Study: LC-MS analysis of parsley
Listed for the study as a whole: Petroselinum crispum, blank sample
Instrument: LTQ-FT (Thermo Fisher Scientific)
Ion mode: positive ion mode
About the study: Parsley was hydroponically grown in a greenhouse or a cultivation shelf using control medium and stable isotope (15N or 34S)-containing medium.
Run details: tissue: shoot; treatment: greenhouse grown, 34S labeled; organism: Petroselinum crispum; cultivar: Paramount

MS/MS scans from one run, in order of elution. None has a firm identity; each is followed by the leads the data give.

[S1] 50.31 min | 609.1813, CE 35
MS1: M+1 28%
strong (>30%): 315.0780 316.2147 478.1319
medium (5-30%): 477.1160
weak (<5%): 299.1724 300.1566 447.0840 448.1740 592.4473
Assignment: Ion formula probably C29H29N4O11+.
Fragment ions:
- 315.0780 C7H15N4O10+
- 478.1319 C20H22N4O10+•

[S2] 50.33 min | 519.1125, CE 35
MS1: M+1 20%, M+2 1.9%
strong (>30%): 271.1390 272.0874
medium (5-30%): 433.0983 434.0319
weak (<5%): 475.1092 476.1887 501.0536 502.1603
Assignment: The ion is C24H23O13+. This scan alone may not settle the call.

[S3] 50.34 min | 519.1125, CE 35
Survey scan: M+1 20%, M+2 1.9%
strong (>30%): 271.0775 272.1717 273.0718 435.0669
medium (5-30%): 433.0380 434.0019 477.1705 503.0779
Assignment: The ion is C24H23O13+. This scan alone may not settle the call.

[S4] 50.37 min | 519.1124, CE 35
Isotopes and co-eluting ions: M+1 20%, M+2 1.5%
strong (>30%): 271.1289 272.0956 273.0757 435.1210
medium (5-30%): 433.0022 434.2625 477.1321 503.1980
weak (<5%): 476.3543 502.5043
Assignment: The ion is C24H23O13+. This scan alone may not settle the call. Much of the strong signal is not assigned to this ion.

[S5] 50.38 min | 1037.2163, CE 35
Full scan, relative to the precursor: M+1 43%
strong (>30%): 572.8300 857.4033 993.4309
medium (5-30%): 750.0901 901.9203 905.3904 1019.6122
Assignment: The ion is C48H45O26+. This ion alone may not settle the call. Much of the strong signal is not assigned to this ion.

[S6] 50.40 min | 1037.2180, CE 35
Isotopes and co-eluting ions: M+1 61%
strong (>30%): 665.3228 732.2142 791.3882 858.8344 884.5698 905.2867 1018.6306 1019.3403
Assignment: The ion is C48H45O26+. This ion alone may not settle the call. Much of the strong signal is not assigned to this ion.

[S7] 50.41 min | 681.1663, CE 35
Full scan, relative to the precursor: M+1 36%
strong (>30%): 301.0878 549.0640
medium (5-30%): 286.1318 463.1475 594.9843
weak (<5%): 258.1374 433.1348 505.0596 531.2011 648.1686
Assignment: The ion is C30H33O18+. This scan alone may not settle the call.

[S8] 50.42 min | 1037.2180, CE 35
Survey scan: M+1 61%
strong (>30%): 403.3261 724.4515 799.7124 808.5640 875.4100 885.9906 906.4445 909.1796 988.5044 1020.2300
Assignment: The ion is C48H45O26+. This ion alone may not settle the call. Much of the strong signal is not assigned to this ion.

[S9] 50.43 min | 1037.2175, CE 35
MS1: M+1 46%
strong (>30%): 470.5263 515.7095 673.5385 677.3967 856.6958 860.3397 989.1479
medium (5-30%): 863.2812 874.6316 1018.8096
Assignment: The ion is C48H45O26+. This ion alone may not settle the call. Much of the strong signal is not assigned to this ion.

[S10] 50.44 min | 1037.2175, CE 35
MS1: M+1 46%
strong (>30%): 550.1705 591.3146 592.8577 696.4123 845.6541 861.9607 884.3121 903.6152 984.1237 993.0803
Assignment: The ion is C48H45O26+. This ion alone may not settle the call. Much of the strong signal is not assigned to this ion.

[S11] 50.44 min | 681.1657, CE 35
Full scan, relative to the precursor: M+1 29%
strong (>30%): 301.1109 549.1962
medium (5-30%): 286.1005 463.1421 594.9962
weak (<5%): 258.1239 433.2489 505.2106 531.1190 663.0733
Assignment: The ion is C30H33O18+. This scan alone may not settle the call.

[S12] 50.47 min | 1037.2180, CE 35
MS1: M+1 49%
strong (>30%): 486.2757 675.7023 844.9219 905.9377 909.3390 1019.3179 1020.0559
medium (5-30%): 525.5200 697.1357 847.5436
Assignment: The ion is C48H45O26+. This ion alone may not settle the call. Much of the strong signal is not assigned to this ion.

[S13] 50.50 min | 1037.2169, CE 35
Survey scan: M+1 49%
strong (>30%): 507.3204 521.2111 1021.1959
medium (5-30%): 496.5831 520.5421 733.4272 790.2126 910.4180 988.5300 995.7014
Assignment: The ion is C48H45O26+. This ion alone may not settle the call. Much of the strong signal is not assigned to this ion.

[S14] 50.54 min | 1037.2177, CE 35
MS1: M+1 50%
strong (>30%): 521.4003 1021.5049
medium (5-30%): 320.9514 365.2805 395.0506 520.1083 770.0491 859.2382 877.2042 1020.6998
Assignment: The ion is C48H45O26+. This ion alone may not settle the call. Much of the strong signal is not assigned to this ion.

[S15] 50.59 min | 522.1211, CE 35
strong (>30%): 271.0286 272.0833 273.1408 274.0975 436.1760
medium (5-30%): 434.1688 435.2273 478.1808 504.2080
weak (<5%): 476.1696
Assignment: Tentative formulas, best first: C19H30N3O8P2S+ (score 0.09, explains 77%). The spectrum may be mixed.

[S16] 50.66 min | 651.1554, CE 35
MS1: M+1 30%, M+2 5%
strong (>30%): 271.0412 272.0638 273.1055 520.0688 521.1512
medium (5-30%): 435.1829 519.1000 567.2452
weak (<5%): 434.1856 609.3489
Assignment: The ion is C29H31O17+. This scan alone may not settle the call.

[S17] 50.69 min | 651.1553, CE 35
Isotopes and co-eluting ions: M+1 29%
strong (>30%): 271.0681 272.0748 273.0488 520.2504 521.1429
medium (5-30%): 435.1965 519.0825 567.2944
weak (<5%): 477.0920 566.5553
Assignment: The ion is C29H31O17+. This scan alone may not settle the call.

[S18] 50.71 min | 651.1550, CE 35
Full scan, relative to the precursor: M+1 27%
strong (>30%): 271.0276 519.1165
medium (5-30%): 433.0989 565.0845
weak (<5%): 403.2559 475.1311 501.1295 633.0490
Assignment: The ion is C29H31O17+. This scan alone may not settle the call.

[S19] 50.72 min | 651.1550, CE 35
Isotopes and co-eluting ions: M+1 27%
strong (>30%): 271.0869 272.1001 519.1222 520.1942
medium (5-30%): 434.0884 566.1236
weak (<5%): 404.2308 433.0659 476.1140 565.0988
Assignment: The ion is C29H31O17+. This scan alone may not settle the call. Much of the strong signal is not assigned to this ion.

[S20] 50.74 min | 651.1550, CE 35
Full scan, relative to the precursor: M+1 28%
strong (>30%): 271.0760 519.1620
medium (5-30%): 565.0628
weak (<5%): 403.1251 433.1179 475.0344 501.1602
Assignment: The ion is C29H31O17+. This scan alone may not settle the call.
Fragment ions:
- 271.0760 C19H11O2+

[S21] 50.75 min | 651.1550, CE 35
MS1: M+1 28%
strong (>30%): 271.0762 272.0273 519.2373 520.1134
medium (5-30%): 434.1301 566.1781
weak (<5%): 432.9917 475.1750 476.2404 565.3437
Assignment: The ion is C29H31O17+. This scan alone may not settle the call.

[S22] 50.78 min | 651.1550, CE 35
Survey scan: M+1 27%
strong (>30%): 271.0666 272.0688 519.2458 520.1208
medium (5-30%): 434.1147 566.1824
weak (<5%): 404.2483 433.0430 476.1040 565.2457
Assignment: The ion is C29H31O17+. This scan alone may not settle the call.
Fragment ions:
- 271.0666 C8H15O10+
- 272.0688 C15H12O5+•
- 520.1208 C24H24O13+•

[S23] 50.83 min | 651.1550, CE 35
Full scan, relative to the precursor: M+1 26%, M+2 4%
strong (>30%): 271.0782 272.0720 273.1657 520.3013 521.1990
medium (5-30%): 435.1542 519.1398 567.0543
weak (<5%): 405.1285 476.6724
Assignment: The ion is C29H31O17+. This scan alone may not settle the call. Much of the strong signal is not assigned to this ion.

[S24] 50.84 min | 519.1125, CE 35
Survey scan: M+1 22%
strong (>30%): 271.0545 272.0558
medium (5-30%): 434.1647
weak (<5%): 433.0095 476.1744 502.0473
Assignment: The ion is C24H23O13+. This scan alone may not settle the call. Much of the strong signal is not assigned to this ion.

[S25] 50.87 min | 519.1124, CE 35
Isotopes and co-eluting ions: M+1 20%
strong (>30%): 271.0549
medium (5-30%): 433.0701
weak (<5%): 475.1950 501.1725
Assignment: The ion is C24H23O13+. This scan alone may not settle the call.

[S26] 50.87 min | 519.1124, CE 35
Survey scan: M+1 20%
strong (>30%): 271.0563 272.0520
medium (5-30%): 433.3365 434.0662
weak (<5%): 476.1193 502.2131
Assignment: The ion is C24H23O13+. This scan alone may not settle the call.
Fragment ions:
- 272.0520 C11H12O8+•

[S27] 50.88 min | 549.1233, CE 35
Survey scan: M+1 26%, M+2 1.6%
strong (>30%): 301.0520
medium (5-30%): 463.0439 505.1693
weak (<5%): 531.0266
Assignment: The ion is C25H25O14+. This scan alone may not settle the call.

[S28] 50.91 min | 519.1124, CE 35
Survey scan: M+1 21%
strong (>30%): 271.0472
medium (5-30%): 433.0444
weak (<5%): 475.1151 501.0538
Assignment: The ion is C24H23O13+. This scan alone may not settle the call.

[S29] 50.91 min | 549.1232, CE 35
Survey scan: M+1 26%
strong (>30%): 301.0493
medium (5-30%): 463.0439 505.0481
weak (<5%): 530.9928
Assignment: [M+H]+ of C25H24O14; a weak lead is Luteolin 4'-methyl ether 7-(6''-malonylglucoside), COc1ccc(-c2cc(=O)c3c(O)cc(OC4OC(COC(=O)CC(=O)O)C(O)C(O)C4O)cc3o2)cc1O or something close to it. Class: Flavonoids. This scan alone may not settle the call.
Possible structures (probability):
- Luteolin 4'-methyl ether 7-(6''-malonylglucoside), COc1ccc(-c2cc(=O)c3c(O)cc(OC4OC(COC(=O)CC(=O)O)C(O)C(O)C4O)cc3o2)cc1O as [M+H]+ (0.16)
- Chrysoeriol 7-O-(6''-malonyl-glucoside), COc1cc(-c2cc(=O)c3c(O)cc(OC4OC(COC(=O)CC(=O)O)C(O)C(O)C4O)cc3o2)ccc1O as [M+H]+ (0.05)
- Peonidin 3-(6''-malonyl-glucoside), COc1cc(-c2[o+]c3cc(O)cc(O)c3cc2OC2OC(COC(=O)CC(=O)O)C(O)C(O)C2O)ccc1O as [M]+ (0.04)
- other (0.75)

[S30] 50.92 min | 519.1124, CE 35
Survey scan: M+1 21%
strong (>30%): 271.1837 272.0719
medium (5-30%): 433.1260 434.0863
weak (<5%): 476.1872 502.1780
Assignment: The ion is C24H23O13+. This scan alone may not settle the call.
